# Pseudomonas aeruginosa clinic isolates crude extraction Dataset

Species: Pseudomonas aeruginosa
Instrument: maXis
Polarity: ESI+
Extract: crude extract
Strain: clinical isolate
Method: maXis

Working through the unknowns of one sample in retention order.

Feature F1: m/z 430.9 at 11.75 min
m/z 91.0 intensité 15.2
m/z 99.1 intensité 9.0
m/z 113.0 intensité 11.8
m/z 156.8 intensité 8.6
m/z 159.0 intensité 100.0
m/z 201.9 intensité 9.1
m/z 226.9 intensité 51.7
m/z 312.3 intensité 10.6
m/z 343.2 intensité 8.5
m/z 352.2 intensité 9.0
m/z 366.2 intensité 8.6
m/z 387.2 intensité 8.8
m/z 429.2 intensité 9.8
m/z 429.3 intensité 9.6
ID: Reads as inorganic or metal-containing ion. A better scan would help confirm this. Confidence 0.66.

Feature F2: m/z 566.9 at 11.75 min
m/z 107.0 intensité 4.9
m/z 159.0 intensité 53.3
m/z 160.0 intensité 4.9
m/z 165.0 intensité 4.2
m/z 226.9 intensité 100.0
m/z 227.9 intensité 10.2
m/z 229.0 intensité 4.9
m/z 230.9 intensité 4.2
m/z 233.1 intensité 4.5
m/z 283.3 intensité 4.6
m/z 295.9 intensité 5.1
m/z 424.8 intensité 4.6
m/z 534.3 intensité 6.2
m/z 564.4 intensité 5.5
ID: Reads as inorganic or metal-containing ion. Confidence 0.65.

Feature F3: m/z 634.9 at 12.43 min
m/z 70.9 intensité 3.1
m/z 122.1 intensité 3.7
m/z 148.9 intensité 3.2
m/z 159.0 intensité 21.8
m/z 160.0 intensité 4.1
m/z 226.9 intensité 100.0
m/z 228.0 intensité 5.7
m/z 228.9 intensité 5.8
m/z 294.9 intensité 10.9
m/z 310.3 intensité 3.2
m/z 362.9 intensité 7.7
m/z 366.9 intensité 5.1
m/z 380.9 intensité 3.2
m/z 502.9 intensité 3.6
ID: Reads as inorganic or metal-containing ion. Confidence 0.80.

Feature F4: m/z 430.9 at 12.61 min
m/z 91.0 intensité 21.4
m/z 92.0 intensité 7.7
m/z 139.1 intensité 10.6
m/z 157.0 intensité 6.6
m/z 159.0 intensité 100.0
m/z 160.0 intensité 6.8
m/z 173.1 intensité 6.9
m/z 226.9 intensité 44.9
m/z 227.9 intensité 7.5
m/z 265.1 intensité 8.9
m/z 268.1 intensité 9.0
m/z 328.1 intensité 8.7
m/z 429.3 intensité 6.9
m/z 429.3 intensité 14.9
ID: Reads as inorganic or metal-containing ion. Confidence 0.80.

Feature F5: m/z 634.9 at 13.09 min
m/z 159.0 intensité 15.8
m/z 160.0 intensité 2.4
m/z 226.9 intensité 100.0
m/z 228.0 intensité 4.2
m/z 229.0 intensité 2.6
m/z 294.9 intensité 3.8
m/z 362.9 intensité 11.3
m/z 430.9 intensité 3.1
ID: Reads as inorganic or metal-containing ion. Confidence 0.80.
